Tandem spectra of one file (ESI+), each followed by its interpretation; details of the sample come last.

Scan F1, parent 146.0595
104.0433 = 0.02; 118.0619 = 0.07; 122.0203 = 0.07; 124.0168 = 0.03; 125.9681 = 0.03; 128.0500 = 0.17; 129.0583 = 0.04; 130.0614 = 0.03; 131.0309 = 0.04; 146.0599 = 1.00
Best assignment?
Ion formula C9H8NO+; adduct and structure open. A better scan would help confirm this. Retention 2.2 min.

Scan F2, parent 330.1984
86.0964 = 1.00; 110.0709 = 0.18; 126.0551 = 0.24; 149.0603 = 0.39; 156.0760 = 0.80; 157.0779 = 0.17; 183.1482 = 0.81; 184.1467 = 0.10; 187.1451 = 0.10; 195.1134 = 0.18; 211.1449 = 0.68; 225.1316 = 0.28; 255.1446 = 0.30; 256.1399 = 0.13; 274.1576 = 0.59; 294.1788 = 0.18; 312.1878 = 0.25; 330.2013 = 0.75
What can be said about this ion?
Mass differences fit H2O to 312.1878. Low-mass fragments fit 126.0551 C6H8NO2+, 110.0709 C5H8N3+, 86.0964 C5H12N+. Retention 1.9 min.

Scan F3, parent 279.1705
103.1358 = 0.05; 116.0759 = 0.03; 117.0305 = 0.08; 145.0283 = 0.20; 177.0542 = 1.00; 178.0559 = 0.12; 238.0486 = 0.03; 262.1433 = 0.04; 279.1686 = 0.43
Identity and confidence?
C15H23N2O3+; most likely C15H22N2O3 as [M+H]+. No structure assigned. A better scan would help confirm this. Estimated probability 0.91. Retention 2.1 min.
Annotated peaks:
  145.0283 = C9H5O2+
  177.0542 = C10H9O3+
  279.1686 = C15H23N2O3+ precursor
Possible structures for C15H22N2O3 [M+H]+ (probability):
  Feruloylcadaverine, COc1cc(C=CC(=O)NCCCCCN)ccc1O: 35%
  COc1ccc(C=CC(=O)NCCCCCN)cc1O (in silico): 4%
  not listed: 61%

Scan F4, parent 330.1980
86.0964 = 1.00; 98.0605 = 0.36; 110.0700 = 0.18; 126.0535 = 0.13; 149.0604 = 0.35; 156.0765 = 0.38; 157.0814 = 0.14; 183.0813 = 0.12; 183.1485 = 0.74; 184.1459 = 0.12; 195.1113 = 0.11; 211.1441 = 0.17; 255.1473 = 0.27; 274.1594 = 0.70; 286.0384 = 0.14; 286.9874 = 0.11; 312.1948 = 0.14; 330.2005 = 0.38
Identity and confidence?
Low-mass fragments fit 98.0605 C5H8NO+, 86.0964 C5H12N+. Retention 1.9 min.

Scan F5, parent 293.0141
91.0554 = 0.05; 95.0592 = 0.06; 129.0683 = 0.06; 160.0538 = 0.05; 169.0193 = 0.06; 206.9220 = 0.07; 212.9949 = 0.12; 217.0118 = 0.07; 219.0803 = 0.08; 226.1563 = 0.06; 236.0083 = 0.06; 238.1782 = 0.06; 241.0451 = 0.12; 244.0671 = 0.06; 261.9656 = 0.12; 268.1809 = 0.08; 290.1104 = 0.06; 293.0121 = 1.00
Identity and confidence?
Best ion formula, uncertain: C9H10N4NaO2S2+. A better scan would help confirm this. Retention 2.2 min.

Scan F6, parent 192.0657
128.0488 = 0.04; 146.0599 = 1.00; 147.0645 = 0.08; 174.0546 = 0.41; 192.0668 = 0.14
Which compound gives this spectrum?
Likely (2-oxo-2,3-dihydro-1H-indol-3-yl)acetic acid, O=C(O)CC1C(O)=Nc2ccccc21 (C10H9NO3, [M+H]+). Class: Indoles and derivatives. Estimated probability 0.78. Retention 2.2 min.
Annotated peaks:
  128.0488 = C9H6N+ (CH2O2 + H2O lost)
  146.0599 = C9H8NO+ (CH2O2 lost)
  174.0546 = C10H8NO2+ (H2O lost)
  192.0668 = C10H10NO3+ precursor
Possible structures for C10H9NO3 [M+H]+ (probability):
  (2-oxo-2,3-dihydro-1H-indol-3-yl)acetic acid, O=C(O)CC1C(O)=Nc2ccccc21: 78%
  4-hydroxy-1,2-dihydroquinoline-2-carboxylic acid, O=C(O)C1C=C(O)c2ccccc2N1: 3%
  not listed: 19%

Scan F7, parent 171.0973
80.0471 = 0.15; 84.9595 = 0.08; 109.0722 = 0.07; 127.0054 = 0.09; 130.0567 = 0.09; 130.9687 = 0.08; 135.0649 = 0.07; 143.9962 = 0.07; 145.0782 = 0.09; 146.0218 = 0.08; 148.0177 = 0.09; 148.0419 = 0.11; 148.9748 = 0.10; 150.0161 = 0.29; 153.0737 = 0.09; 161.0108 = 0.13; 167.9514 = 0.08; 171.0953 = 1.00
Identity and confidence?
No annotation. Retention 1.7 min.

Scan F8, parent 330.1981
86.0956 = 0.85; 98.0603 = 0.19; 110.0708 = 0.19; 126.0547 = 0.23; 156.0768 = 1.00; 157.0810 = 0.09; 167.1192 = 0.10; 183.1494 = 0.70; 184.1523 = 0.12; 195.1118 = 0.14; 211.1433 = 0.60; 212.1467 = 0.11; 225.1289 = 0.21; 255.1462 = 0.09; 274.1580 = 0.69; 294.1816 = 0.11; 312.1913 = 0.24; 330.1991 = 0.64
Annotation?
Low-mass fragments fit 110.0708 C5H8N3+, 98.0603 C5H8NO+, 86.0956 C5H12N+. Retention 2.0 min.

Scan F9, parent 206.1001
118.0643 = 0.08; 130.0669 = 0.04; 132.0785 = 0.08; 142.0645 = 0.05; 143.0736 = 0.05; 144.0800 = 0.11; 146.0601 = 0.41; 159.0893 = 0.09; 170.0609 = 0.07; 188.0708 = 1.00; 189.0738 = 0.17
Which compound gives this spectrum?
Low-mass fragments fit 144.0800 C10H10N+, 118.0643 C8H8N+. Retention 0.9 min.

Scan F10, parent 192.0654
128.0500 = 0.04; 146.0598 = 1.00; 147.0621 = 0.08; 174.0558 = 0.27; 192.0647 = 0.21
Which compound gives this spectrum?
Likely (2-oxo-2,3-dihydro-1H-indol-3-yl)acetic acid, O=C(O)CC1C(O)=Nc2ccccc21 (C10H9NO3, [M+H]+). Class: Indoles and derivatives. Estimated probability 0.78. Retention 2.1 min.
Annotated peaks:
  128.0500 = C9H6N+ (CH2O2 + H2O lost)
  146.0598 = C9H8NO+ (CH2O2 lost)
  174.0558 = C10H8NO2+ (H2O lost)
  192.0647 = C10H10NO3+ precursor
Possible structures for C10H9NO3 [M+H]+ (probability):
  (2-oxo-2,3-dihydro-1H-indol-3-yl)acetic acid, O=C(O)CC1C(O)=Nc2ccccc21: 78%
  4-hydroxy-1,2-dihydroquinoline-2-carboxylic acid, O=C(O)C1C=C(O)c2ccccc2N1: 3%
  not listed: 19%

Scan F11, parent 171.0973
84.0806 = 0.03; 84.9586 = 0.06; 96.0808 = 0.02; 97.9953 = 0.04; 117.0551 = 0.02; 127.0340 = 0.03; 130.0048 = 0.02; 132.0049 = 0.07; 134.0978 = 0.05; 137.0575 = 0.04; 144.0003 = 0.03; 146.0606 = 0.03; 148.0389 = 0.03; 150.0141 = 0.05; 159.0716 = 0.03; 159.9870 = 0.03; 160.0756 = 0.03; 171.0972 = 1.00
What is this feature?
Unknown. Retention 1.7 min.

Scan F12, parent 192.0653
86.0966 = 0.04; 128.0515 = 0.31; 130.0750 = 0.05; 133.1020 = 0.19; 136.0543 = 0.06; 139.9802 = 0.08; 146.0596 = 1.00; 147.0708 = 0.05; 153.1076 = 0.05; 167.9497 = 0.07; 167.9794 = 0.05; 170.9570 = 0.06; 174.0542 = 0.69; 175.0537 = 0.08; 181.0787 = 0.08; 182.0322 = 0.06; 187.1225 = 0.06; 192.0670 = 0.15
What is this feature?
Likely (2-oxo-2,3-dihydro-1H-indol-3-yl)acetic acid, O=C(O)CC1C(O)=Nc2ccccc21 (C10H9NO3, [M+H]+). Class: Indoles and derivatives. A better scan would help confirm this. Estimated probability 0.73. Retention 2.1 min.
Annotated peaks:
  146.0596 = C9H8NO+ (CH2O2 lost)
  174.0542 = C10H8NO2+ (H2O lost)
  192.0670 = C10H10NO3+ precursor
Possible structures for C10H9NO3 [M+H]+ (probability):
  (2-oxo-2,3-dihydro-1H-indol-3-yl)acetic acid, O=C(O)CC1C(O)=Nc2ccccc21: 73%
  4-hydroxy-1,2-dihydroquinoline-2-carboxylic acid, O=C(O)C1C=C(O)c2ccccc2N1: 3%
  not listed: 24%

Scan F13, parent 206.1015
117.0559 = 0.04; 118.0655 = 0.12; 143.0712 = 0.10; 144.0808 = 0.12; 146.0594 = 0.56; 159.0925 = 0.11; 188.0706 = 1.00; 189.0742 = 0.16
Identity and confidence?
Low-mass fragments fit 144.0808 C10H10N+, 143.0712 C7H11O3+, 118.0655 C8H8N+. Retention 0.9 min.

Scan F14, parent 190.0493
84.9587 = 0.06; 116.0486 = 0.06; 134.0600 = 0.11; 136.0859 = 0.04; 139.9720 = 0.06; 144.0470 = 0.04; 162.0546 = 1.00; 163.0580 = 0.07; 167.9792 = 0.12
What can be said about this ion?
Tentatively Kynurenic acid, O=C(O)c1cc(=O)c2ccccc2[nH]1 (C10H7NO3, [M+H]+). Class: Quinolines and derivatives. Estimated probability 0.53. Retention 1.5 min.
Annotated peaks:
  116.0486 = C8H6N+ (C2H2O3 lost)
  134.0600 = C8H8NO+ (C2O2 lost)
  162.0546 = C9H8NO2+ (CO lost)
Possible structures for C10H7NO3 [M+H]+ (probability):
  Kynurenic acid, O=C(O)c1cc(=O)c2ccccc2[nH]1: 53%
  8-hydroxy-2-quinolinecarboxylic acid, O=C(O)c1ccc2cccc(O)c2n1: 5%
  not listed: 42%

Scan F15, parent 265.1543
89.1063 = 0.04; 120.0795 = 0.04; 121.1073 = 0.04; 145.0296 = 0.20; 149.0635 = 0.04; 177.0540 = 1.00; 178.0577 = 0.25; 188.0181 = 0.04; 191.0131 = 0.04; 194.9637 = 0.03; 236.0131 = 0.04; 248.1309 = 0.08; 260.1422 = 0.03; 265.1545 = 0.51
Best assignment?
Likely Feruloylputrescine, COc1cc(C=CC(=O)NCCCCN)ccc1O (C14H20N2O3, [M+H]+). Class: Cinnamic acids and derivatives. A better scan would help confirm this. Estimated probability 0.74. Retention 1.8 min.
Annotated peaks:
  177.0540 = C10H9O3+ feruloyl acylium
  265.1545 = C14H21N2O3+ precursor
Possible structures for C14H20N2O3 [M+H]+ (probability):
  Feruloylputrescine, COc1cc(C=CC(=O)NCCCCN)ccc1O: 74%
  not listed: 26%

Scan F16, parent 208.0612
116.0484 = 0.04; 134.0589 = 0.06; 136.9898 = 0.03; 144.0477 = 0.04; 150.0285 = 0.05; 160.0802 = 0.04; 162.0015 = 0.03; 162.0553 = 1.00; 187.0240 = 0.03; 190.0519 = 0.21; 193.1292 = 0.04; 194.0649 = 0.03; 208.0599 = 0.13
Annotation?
C10H10NO4+; most likely C10H9NO4 as [M+H]+. No structure assigned. A better scan would help confirm this. Estimated probability 0.88. Retention 1.5 min.
Annotated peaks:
  162.0553 = C9H8NO2+ (CH2O2 lost)
  208.0599 = C10H10NO4+ precursor

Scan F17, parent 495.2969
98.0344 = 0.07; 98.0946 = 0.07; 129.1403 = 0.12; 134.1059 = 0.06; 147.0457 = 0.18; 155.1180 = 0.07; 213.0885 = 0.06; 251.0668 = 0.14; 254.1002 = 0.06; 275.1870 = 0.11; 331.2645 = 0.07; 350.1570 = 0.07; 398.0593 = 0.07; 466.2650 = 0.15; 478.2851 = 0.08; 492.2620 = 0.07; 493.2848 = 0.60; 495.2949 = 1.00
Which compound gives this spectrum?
Ion formula C28H39N4O4+; adduct and structure open. A better scan would help confirm this. Retention 2.3 min.

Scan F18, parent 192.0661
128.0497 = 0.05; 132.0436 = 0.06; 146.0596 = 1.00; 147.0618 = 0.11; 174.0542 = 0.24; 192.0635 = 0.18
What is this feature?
Likely (2-oxo-2,3-dihydro-1H-indol-3-yl)acetic acid, O=C(O)CC1C(O)=Nc2ccccc21 (C10H9NO3, [M+H]+). Class: Indoles and derivatives. Estimated probability 0.78. Retention 2.2 min.
Annotated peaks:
  128.0497 = C9H6N+ (CH2O2 + H2O lost)
  132.0436 = C8H6NO+ (piece *C1C(O)=Nc2ccccc21)
  146.0596 = C9H8NO+ (CH2O2 lost)
  174.0542 = C10H8NO2+ (H2O lost)
  192.0635 = C10H10NO3+ precursor
Possible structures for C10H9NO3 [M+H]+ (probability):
  (2-oxo-2,3-dihydro-1H-indol-3-yl)acetic acid, O=C(O)CC1C(O)=Nc2ccccc21: 78%
  4-hydroxy-1,2-dihydroquinoline-2-carboxylic acid, O=C(O)C1C=C(O)c2ccccc2N1: 3%
  not listed: 19%

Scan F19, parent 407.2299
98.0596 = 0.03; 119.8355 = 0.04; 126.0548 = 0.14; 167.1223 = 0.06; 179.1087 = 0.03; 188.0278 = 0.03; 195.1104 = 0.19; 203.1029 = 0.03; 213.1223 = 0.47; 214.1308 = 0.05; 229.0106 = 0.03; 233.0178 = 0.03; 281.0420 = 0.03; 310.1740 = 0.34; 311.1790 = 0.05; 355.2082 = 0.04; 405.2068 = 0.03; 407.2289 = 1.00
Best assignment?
C20H31N4O5+; most likely C20H30N4O5 as [M+H]+. No structure assigned. A better scan would help confirm this. Estimated probability 0.74. Retention 0.6 min.
Annotated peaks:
  98.0596 = C5H8NO+
  126.0548 = C6H8NO2+
  203.1029 = C8H15N2O4+
  213.1223 = C10H17N2O3+
  407.2289 = C20H31N4O5+ precursor
Possible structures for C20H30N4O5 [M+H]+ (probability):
  O=C(OC(=O)C1CCCN1C(=O)C1CCCN1)C1CCCN1C(=O)C1CCCN1: 9%
  O=C(O)C1CCCN1C(=O)C1CCCN1C(=O)C1CCCN1C(=O)C1CCCN1 (in silico): 8%
  not listed: 83%

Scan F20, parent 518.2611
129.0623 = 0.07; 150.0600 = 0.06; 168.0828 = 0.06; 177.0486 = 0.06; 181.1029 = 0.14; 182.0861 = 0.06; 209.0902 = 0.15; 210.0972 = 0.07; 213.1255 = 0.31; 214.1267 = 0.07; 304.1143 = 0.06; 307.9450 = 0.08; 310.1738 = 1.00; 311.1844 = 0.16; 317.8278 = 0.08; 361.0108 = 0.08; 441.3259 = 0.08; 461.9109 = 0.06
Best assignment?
C25H36N5O7+; most likely C25H35N5O7 as [M+H]+. No structure assigned. A better scan would help confirm this. Estimated probability 0.89. Retention 2.1 min.
Annotated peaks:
  210.0972 = C7H16NO6+
  213.1255 = C13H15N3+•
  304.1143 = C11H18N3O7+
  311.1844 = C17H27O5+
Possible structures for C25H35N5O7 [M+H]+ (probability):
  O=C1CCC(C(=O)N2CCCC2C(=O)N2CCCC2C(=O)N2CCCC2C(=O)N2CCCC2C(=O)O)N1 (in silico): 15%
  not listed: 85%

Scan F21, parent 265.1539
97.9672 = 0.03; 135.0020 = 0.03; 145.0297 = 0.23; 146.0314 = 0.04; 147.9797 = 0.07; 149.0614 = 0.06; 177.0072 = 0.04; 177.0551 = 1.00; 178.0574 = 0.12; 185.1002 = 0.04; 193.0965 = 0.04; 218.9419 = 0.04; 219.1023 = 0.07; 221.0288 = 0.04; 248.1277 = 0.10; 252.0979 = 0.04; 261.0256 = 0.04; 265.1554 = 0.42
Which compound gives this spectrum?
Likely Feruloylputrescine, COc1cc(C=CC(=O)NCCCCN)ccc1O (C14H20N2O3, [M+H]+). Class: Cinnamic acids and derivatives. A better scan would help confirm this. Estimated probability 0.74. Retention 1.8 min.
Annotated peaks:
  177.0551 = C10H9O3+ feruloyl acylium
  219.1023 = C13H15O3+ (CH6N2 lost)
  248.1277 = C14H18NO3+ (NH3 lost)
  265.1554 = C14H21N2O3+ precursor
Possible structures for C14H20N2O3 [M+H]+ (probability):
  Feruloylputrescine, COc1cc(C=CC(=O)NCCCCN)ccc1O: 74%
  not listed: 26%

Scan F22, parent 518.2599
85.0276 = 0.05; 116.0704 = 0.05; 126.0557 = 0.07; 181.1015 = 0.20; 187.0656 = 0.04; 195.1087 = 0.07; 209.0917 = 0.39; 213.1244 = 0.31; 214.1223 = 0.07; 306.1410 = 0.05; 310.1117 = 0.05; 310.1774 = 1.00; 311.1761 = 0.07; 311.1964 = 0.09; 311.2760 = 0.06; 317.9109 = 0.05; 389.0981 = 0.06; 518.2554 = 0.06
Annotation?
C25H36N5O7+; most likely C25H35N5O7 as [M+H]+. No structure assigned. A better scan would help confirm this. Estimated probability 0.89. Retention 2.1 min.
Annotated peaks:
  85.0276 = C4H5O2+
  116.0704 = C5H10NO2+
  126.0557 = C6H8NO2+
  181.1015 = C14H13+
  195.1087 = C5H15N4O4+
  209.0917 = C10H13N2O3+
  213.1244 = C10H17N2O3+
  214.1223 = C14H16NO+
  306.1410 = C10H20N5O6+
  311.1761 = C19H23N2O2+
  311.1964 = C16H27N2O4+
  518.2554 = C25H36N5O7+ precursor
Possible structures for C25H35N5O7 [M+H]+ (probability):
  O=C1CCC(C(=O)N2CCCC2C(=O)N2CCCC2C(=O)N2CCCC2C(=O)N2CCCC2C(=O)O)N1 (in silico): 15%
  not listed: 85%

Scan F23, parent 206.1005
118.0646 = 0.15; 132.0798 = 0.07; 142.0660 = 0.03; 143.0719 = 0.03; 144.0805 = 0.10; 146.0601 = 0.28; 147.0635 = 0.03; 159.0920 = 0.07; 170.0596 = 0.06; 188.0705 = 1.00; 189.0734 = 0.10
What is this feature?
Low-mass fragments fit 144.0805 C10H10N+, 132.0798 C9H10N+, 118.0646 C8H8N+. Retention 0.9 min.

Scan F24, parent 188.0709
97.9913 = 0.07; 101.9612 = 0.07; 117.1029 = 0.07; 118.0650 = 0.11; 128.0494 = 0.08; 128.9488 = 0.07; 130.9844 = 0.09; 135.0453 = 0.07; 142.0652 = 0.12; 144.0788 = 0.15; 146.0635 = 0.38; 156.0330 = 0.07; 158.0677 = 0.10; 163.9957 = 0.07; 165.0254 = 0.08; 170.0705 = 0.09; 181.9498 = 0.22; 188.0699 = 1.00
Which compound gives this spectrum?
Ion formula C11H10NO2+; adduct and structure open. Retention 0.9 min.

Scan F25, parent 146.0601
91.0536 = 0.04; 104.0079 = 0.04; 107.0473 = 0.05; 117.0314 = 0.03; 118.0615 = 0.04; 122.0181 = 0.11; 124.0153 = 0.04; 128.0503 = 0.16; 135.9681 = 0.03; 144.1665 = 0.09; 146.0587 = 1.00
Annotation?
Ion formula C9H8NO+; adduct and structure open. May be an in-source fragment. Retention 2.2 min.

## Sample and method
Source: Homo sapiens
MS platform: impact
Study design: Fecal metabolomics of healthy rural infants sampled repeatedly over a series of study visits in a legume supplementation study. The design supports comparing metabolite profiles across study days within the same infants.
Sample metadata: clinical group: healthy; method: C18 reverse phase, ESI positive, Maxis Impact HD; material: feces; time: day 18; extract: ethanol-water (9:1)
Dataset: Malawi Legume Study
Keywords: Stool, metabolomics
